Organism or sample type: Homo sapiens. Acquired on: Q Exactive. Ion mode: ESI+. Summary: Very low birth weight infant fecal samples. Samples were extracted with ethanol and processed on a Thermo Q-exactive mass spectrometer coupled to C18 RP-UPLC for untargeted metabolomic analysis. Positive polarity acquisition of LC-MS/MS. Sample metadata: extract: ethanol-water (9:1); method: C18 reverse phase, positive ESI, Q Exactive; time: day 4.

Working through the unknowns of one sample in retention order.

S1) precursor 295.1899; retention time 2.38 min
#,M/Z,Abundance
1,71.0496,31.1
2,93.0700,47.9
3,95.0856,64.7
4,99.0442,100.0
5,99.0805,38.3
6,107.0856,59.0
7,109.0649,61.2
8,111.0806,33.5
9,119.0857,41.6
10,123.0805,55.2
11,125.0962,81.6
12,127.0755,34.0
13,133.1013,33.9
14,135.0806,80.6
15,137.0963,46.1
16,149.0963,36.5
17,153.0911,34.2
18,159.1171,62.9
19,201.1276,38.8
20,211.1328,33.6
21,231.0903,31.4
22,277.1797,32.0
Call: C17H27O4+; most likely C17H26O4 as [M+H]+. No structure assigned.
Peak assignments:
  71.0496 = C4H7O+
  93.0700 = C7H9+
  95.0856 = C7H11+
  99.0442 = C5H7O2+
  99.0805 = C6H11O+
  107.0856 = C8H11+
  109.0649 = C7H9O+
  111.0806 = C7H11O+
  119.0857 = C9H11+
  123.0805 = C8H11O+
  125.0962 = C8H13O+
  127.0755 = C7H11O2+
  133.1013 = C10H13+
  135.0806 = C9H11O+
  137.0963 = C9H13O+
  149.0963 = C10H13O+
  153.0911 = C9H13O2+
  159.1171 = C12H15+
  201.1276 = C14H17O+ (C3H10O3 lost)
  211.1328 = C12H19O3+ (C5H8O lost)
  277.1797 = C17H25O3+ (H2O lost)

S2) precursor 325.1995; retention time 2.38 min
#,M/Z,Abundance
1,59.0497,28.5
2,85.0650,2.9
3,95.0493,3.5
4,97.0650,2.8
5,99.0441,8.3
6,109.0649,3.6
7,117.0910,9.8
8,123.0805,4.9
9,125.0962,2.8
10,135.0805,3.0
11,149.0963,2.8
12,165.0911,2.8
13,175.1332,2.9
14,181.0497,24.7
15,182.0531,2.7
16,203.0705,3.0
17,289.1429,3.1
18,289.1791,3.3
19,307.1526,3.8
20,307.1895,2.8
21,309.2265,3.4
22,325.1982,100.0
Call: Losses from the precursor: 2 H2O to 289.1791. Formula candidates: C18H29O5+, score 0.72. Assuming C18H29O5+: fragments: 307.1895 C18H27O4+, 289.1791 C18H25O3+, 181.0497 C9H9O4+, 175.1332 C9H19O3+, 165.0911 C10H13O2+, 149.0963 C10H13O+, 135.0805 C9H11O+, 125.0962 C8H13O+, 123.0805 C8H11O+, 117.0910 C6H13O2+, 109.0649 C7H9O+, 99.0441 C5H7O2+, 97.0650 C6H9O+, 95.0493 C6H7O+, 85.0650 C5H9O+, 59.0497 C3H7O+.

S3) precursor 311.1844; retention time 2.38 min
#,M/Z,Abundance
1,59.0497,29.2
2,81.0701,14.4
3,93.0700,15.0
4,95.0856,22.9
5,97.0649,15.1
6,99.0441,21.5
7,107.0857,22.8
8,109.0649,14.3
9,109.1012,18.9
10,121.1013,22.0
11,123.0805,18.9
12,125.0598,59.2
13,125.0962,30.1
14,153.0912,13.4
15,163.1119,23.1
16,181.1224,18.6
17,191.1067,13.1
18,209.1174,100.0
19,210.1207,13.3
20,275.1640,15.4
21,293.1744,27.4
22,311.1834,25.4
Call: Ion formula probably C17H27O5+. A better scan would help confirm this.
Peak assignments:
  59.0497 = C3H7O+
  81.0701 = C6H9+
  93.0700 = C7H9+
  95.0856 = C7H11+
  97.0649 = C6H9O+
  99.0441 = C5H7O2+
  107.0857 = C8H11+
  109.0649 = C7H9O+
  109.1012 = C8H13+
  121.1013 = C9H13+
  123.0805 = C8H11O+
  125.0598 = C7H9O2+
  125.0962 = C8H13O+
  153.0912 = C9H13O2+
  163.1119 = C11H15O+
  181.1224 = C11H17O2+
  191.1067 = C12H15O2+
  209.1174 = C12H17O3+
  275.1640 = C17H23O3+ (2 H2O lost)
  293.1744 = C17H25O4+ (H2O lost)
  311.1834 = C17H27O5+ precursor

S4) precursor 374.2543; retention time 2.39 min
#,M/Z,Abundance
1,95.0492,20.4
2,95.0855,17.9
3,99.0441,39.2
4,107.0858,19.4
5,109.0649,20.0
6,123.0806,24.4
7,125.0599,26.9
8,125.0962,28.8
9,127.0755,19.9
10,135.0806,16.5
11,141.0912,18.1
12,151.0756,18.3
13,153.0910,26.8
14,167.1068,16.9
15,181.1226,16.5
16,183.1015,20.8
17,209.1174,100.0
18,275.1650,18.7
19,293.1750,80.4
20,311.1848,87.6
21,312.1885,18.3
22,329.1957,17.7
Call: C19H36NO6+; most likely C19H32O6 as [M+NH4]+. No structure assigned.
Peak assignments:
  95.0492 = C6H7O+
  95.0855 = C7H11+
  99.0441 = C5H7O2+
  107.0858 = C8H11+
  109.0649 = C7H9O+
  123.0806 = C8H11O+
  125.0599 = C7H9O2+
  125.0962 = C8H13O+
  127.0755 = C7H11O2+
  135.0806 = C9H11O+
  141.0912 = C8H13O2+
  151.0756 = C9H11O2+
  153.0910 = C9H13O2+
  167.1068 = C10H15O2+
  181.1226 = C11H17O2+
  183.1015 = C10H15O3+
  275.1650 = C17H23O3+ (C2H13NO3 lost)
  293.1750 = C17H25O4+ (C2H11NO2 lost)
  311.1848 = C17H27O5+ (C2H9NO lost)
  329.1957 = C17H29O6+ (C2H7N lost)

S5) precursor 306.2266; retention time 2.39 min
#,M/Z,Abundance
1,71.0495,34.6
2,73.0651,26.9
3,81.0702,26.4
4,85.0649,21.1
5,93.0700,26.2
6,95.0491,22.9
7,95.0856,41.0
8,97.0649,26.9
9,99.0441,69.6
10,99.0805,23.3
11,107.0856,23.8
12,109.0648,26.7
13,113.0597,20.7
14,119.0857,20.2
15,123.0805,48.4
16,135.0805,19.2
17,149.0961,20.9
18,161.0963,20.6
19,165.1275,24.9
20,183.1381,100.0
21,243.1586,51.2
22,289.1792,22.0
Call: Ion formula probably C15H32NO5+. This ion alone may not settle the call.
Peak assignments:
  71.0495 = C4H7O+
  73.0651 = C4H9O+
  81.0702 = C6H9+
  85.0649 = C5H9O+
  93.0700 = C7H9+
  95.0491 = C6H7O+
  95.0856 = C7H11+
  97.0649 = C6H9O+
  99.0441 = C5H7O2+
  99.0805 = C6H11O+
  107.0856 = C8H11+
  109.0648 = C7H9O+
  113.0597 = C6H9O2+
  119.0857 = C9H11+
  123.0805 = C8H11O+
  135.0805 = C9H11O+
  149.0961 = C10H13O+
  161.0963 = C11H13O+
  165.1275 = C11H17O+
  243.1586 = C13H23O4+ (C2H9NO lost)

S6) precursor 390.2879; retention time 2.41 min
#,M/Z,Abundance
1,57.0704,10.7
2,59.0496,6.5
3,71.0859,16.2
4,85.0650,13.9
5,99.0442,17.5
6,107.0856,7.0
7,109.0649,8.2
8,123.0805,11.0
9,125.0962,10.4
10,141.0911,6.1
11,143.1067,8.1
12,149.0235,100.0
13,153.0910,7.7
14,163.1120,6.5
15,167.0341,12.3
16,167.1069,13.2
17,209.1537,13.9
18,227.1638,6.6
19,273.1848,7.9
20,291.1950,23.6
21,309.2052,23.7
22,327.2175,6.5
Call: Ion formula probably C20H40NO6+. A better scan would help confirm this.
Peak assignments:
  57.0704 = C4H9+
  59.0496 = C3H7O+
  71.0859 = C5H11+
  85.0650 = C5H9O+
  99.0442 = C5H7O2+
  107.0856 = C8H11+
  109.0649 = C7H9O+
  123.0805 = C8H11O+
  125.0962 = C8H13O+
  141.0911 = C8H13O2+
  143.1067 = C8H15O2+
  149.0235 = C8H5O3+
  153.0910 = C9H13O2+
  163.1120 = C11H15O+
  167.0341 = C8H7O4+
  167.1069 = C10H15O2+
  209.1537 = C13H21O2+
  227.1638 = C13H23O3+
  273.1848 = C18H25O2+
  291.1950 = C18H27O3+ (C2H13NO3 lost)
  309.2052 = C18H29O4+ (C2H11NO2 lost)
  327.2175 = C18H31O5+ (C2H9NO lost)

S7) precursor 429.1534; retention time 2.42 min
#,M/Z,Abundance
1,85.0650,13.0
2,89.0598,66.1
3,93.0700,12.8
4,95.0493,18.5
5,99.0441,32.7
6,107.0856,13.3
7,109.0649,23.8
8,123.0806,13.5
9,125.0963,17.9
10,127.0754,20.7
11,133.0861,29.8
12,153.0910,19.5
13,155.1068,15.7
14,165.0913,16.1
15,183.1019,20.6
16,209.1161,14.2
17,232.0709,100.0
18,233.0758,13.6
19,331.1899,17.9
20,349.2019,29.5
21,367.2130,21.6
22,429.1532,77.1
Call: [M+Na]+ of C21H26O8; a weak lead is COc1cc(C(O)C(CO)Oc2c(OC)cc(C=CCO)cc2OC)ccc1O or something close to it.
Chance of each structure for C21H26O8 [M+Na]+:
  COc1cc(C(O)C(CO)Oc2c(OC)cc(C=CCO)cc2OC)ccc1O 0.38
  other 0.62
Peak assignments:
  85.0650 = C5H9O+
  89.0598 = C4H9O2+
  93.0700 = C7H9+
  95.0493 = C6H7O+
  99.0441 = C5H7O2+
  107.0856 = C8H11+
  109.0649 = C7H9O+
  123.0806 = C8H11O+
  125.0963 = C8H13O+
  127.0754 = C7H11O2+
  133.0861 = C6H13O3+
  153.0910 = C9H13O2+
  155.1068 = C9H15O2+
  165.0913 = C10H13O2+
  183.1019 = C10H15O3+
  232.0709 = C11H13NaO4+•
  429.1532 = C21H26NaO8+ precursor

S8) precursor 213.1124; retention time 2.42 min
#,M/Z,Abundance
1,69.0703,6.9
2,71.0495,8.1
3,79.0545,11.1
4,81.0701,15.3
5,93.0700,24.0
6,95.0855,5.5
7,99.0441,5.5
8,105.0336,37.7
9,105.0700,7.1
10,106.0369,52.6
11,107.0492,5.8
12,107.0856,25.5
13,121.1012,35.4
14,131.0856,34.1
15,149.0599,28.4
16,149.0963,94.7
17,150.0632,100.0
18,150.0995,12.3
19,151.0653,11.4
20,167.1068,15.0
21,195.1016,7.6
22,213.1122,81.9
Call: C11H17O4+; most likely C11H16O4 as [M+H]+. No structure assigned.
Peak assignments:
  69.0703 = C5H9+
  71.0495 = C4H7O+
  79.0545 = C6H7+
  81.0701 = C6H9+
  93.0700 = C7H9+
  95.0855 = C7H11+
  99.0441 = C5H7O2+
  105.0336 = C7H5O+
  105.0700 = C8H9+
  107.0492 = C7H7O+
  107.0856 = C8H11+
  121.1012 = C9H13+ (C2H4O4 lost)
  131.0856 = C10H11+ (CH6O4 lost)
  149.0599 = C9H9O2+ (C2H8O2 lost)
  149.0963 = C10H13O+ (CH2O2 + H2O lost)
  167.1068 = C10H15O2+ (CH2O2 lost)
  195.1016 = C11H15O3+ (H2O lost)
  213.1122 = C11H17O4+ precursor

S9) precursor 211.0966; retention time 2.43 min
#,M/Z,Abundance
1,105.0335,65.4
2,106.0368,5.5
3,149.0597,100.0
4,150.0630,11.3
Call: [M+H]+ of C11H14O4; a weak lead is 2-(2-Hydroxyethoxy)ethyl benzoate, O=C(OCCOCCO)c1ccccc1 or something close to it.
Chance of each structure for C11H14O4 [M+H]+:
  2-(2-Hydroxyethoxy)ethyl benzoate, O=C(OCCOCCO)c1ccccc1 0.44
  other 0.56
Peak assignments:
  105.0335 = C7H5O+
  149.0597 = C9H9O2+ (C2H6O2 lost)

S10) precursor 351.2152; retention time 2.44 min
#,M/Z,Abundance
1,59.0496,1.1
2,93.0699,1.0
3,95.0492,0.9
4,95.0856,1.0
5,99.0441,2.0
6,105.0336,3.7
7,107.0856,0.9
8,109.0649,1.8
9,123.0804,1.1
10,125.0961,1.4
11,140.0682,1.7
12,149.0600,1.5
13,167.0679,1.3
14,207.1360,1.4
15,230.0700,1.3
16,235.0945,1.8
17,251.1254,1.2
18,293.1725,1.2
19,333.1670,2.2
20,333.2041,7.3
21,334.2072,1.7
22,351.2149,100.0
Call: C18H32NaO5+; most likely C18H32O5 as [M+Na]+. No structure assigned.
Peak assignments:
  59.0496 = C3H7O+
  93.0699 = C7H9+
  95.0492 = C6H7O+
  95.0856 = C7H11+
  99.0441 = C5H7O2+
  105.0336 = C7H5O+
  107.0856 = C8H11+
  109.0649 = C7H9O+
  123.0804 = C8H11O+
  125.0961 = C8H13O+
  149.0600 = C9H9O2+
  167.0679 = C7H12NaO3+
  207.1360 = C11H20NaO2+
  235.0945 = C11H16NaO4+
  251.1254 = C12H20NaO4+
  293.1725 = C15H26NaO4+ (C3H6O lost)
  333.2041 = C18H30NaO4+ (H2O lost)
  351.2149 = C18H32NaO5+ precursor

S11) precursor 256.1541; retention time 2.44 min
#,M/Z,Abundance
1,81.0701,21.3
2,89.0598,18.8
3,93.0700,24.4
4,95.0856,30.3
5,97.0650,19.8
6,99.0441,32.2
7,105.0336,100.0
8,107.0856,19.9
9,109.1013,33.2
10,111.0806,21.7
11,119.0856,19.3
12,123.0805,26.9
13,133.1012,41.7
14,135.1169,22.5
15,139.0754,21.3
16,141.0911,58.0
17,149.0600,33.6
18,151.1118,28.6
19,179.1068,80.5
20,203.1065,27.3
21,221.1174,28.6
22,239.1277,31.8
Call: C13H22NO4+; most likely C13H18O4 as [M+NH4]+. No structure assigned.
Peak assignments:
  81.0701 = C6H9+
  89.0598 = C4H9O2+
  93.0700 = C7H9+
  95.0856 = C7H11+
  97.0650 = C6H9O+
  99.0441 = C5H7O2+
  105.0336 = C7H5O+
  107.0856 = C8H11+
  109.1013 = C8H13+
  111.0806 = C7H11O+
  119.0856 = C9H11+
  123.0805 = C8H11O+
  133.1012 = C10H13+
  135.1169 = C10H15+
  139.0754 = C8H11O2+
  141.0911 = C8H13O2+
  151.1118 = C10H15O+
  179.1068 = C11H15O2+ (C2H7NO2 lost)
  203.1065 = C13H15O2+ (2 H2O + NH3 lost)
  221.1174 = C13H17O3+ (H2O + NH3 lost)
  239.1277 = C13H19O4+ (NH3 lost)

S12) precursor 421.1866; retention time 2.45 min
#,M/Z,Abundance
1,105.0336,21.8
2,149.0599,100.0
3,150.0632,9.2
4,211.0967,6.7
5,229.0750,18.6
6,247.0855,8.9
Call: Ion formula probably C22H29O8+.
Chance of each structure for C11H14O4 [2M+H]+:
  2-(2-Hydroxyethoxy)ethyl benzoate, O=C(OCCOCCO)c1ccccc1 0.30
  other 0.70
Peak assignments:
  105.0336 = C7H5O+
  149.0599 = C9H9O2+
  211.0967 = C11H15O4+

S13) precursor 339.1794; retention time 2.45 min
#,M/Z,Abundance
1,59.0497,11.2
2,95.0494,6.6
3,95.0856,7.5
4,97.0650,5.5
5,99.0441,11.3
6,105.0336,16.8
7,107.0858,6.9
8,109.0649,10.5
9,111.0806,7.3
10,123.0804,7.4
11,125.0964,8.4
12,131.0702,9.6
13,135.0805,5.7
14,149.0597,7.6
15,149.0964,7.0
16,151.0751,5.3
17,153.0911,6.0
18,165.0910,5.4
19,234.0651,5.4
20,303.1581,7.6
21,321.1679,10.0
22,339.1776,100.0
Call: Losses from the precursor: H2O to 321.1679, 2 H2O to 303.1581. Formula candidates: C18H27O6+, score 0.88. Assuming C18H27O6+: fragments: 321.1679 C18H25O5+, 303.1581 C18H23O4+, 165.0910 C10H13O2+, 153.0911 C9H13O2+, 151.0751 C9H11O2+, 149.0964 C10H13O+, 149.0597 C9H9O2+, 135.0805 C9H11O+, 131.0702 C6H11O3+, 125.0964 C8H13O+, 123.0804 C8H11O+, 111.0806 C7H11O+, 109.0649 C7H9O+, 107.0858 C8H11+, 105.0336 C7H5O+, 99.0441 C5H7O2+, 97.0650 C6H9O+, 95.0856 C7H11+, 95.0494 C6H7O+, 59.0497 C3H7O+.

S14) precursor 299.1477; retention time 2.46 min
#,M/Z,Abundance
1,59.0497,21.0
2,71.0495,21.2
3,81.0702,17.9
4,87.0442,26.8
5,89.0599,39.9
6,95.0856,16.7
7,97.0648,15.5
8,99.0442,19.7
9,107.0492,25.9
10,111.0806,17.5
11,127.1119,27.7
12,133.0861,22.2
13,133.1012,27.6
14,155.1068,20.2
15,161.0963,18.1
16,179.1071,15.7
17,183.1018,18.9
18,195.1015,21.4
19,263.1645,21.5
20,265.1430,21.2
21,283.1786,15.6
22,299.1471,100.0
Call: Ion formula probably C15H23O6+. A better scan would help confirm this.
Peak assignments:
  59.0497 = C3H7O+
  71.0495 = C4H7O+
  81.0702 = C6H9+
  87.0442 = C4H7O2+
  89.0599 = C4H9O2+
  95.0856 = C7H11+
  97.0648 = C6H9O+
  99.0442 = C5H7O2+
  107.0492 = C7H7O+
  111.0806 = C7H11O+
  127.1119 = C8H15O+
  133.0861 = C6H13O3+
  133.1012 = C10H13+
  155.1068 = C9H15O2+
  161.0963 = C11H13O+
  179.1071 = C11H15O2+
  183.1018 = C10H15O3+
  195.1015 = C11H15O3+
  299.1471 = C15H23O6+ precursor

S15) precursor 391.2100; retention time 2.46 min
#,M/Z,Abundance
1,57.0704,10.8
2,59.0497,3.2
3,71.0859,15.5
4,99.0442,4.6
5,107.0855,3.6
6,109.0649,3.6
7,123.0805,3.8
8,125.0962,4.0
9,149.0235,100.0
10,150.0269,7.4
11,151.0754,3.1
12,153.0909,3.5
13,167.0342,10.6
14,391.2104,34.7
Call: Ion formula probably C20H32NaO6+.
Peak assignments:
  57.0704 = C4H9+
  71.0859 = C5H11+
  99.0442 = C5H7O2+
  125.0962 = C8H13O+
  149.0235 = C8H5O3+
  167.0342 = C8H7O4+
  391.2104 = C20H32NaO6+ precursor
